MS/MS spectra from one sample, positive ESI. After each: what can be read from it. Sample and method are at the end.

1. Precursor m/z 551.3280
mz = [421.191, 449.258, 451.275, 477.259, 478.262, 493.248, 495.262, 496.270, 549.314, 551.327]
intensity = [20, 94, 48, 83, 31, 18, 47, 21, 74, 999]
assignment = ["C25H26FN2O3+", "", "", "C29H34FN2O3+ (loss of C4H10O)", "", "C29H34FN2O4+ (loss of C4H10)", "C29H36FN2O4+ (loss of C4H8)", "", "", "precursor"]
What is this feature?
Best ion formula, uncertain: C33H44FN2O4+. A better scan would help confirm this. Eluted at 8.4 min.
Ranked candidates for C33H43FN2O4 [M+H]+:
  0.27 Cc1nc2c(cc(C3CCC(C)(C)CC3)n2C)c(-c2cc(F)c3c(c2C)CCCO3)c1C(OC(C)(C)C)C(=O)O
  0.73 other

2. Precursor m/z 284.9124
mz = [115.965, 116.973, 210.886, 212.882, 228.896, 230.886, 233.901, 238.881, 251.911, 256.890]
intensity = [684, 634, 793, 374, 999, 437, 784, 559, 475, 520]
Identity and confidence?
Reads as inorganic or metal-containing ion. Eluted at 10.3 min.

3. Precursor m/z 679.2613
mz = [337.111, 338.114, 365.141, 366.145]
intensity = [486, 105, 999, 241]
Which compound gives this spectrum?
Tentative formulas, best first: C33H43O15+ 0.42. Eluted at 8.5 min.

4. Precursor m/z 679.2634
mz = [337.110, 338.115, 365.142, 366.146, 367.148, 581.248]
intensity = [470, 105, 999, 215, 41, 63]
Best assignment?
Tentative formulas, best first: C33H43O15+ 0.27. Eluted at 8.4 min.

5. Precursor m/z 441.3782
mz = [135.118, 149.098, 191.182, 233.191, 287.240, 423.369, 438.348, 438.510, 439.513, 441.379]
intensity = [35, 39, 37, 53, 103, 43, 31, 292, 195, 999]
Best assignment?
Best ion formula, uncertain: C30H49O2+. A better scan would help confirm this. Eluted at 8.9 min.

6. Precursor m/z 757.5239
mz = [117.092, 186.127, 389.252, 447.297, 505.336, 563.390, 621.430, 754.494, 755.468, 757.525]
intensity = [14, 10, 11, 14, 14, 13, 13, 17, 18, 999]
assignment = ["C6H13O2+", "", "", "", "", "", "", "", "", "precursor"]
Best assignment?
Best ion formula, uncertain: C42H75N2NaO6P+. Another ion of the same compound would help confirm this. Eluted at 9.3 min.

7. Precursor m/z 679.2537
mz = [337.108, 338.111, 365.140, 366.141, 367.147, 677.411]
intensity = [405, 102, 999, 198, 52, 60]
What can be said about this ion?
Tentative formulas, best first: C40H39O10+ 0.12. Eluted at 9.7 min.

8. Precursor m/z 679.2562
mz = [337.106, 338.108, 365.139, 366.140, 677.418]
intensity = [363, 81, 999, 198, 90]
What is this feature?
Tentative formulas, best first: C33H43O15+ 0.26; C31H44NaO15+ 0.14; C40H39O10+ 0.11. Eluted at 10.2 min.

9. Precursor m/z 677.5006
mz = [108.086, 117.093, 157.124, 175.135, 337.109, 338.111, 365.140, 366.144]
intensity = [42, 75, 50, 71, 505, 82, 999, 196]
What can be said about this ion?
Best ion formula, uncertain: C37H70N2NaO7+. A better scan would help confirm this. Eluted at 9.0 min.

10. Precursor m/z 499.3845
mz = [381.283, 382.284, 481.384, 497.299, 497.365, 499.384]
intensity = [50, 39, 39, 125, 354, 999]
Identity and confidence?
Best ion formula, uncertain: C32H51O4+. A better scan would help confirm this. Eluted at 8.3 min.

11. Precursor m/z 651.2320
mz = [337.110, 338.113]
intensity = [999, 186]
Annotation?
Tentative formulas, best first: C31H39O15+ 0.16. Eluted at 8.4 min.

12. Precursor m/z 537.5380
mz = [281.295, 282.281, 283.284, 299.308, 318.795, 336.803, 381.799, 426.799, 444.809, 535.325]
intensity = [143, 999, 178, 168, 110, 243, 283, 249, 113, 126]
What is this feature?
Tentatively N-[2-(hexadecanoylamino)ethyl]hexadecanamide, CCCCCCCCCCCCCCCC(=O)NCCNC(=O)CCCCCCCCCCCCCCC or a related isomer (C34H68N2O2, [M+H]+). Eluted at 11.3 min.

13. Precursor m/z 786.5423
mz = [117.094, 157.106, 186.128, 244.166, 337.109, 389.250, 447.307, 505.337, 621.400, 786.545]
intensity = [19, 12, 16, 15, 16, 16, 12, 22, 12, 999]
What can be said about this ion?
Best ion formula, uncertain: C44H78NNaO7P+. Another ion of the same compound would help confirm this. Eluted at 9.5 min.

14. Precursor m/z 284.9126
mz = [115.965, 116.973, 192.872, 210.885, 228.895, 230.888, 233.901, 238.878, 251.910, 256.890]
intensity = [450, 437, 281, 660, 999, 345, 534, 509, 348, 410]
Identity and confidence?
Reads as inorganic or metal-containing ion. Eluted at 10.8 min.

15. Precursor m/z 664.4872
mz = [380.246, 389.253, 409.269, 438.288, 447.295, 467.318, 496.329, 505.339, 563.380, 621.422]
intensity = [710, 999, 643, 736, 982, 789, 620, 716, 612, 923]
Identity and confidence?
Best ion formula, uncertain: C35H71NO8P+. Another ion of the same compound would help confirm this. Eluted at 11.2 min.

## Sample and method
Source: Homo sapiens
Mass spectrometer: maXis
Preparation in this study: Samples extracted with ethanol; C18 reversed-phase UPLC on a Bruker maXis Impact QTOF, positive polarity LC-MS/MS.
Material: skin swab
Method: C18 RP-UPLC maXis Impact positive mode
Clinical group: healthy late preterm infant
Repository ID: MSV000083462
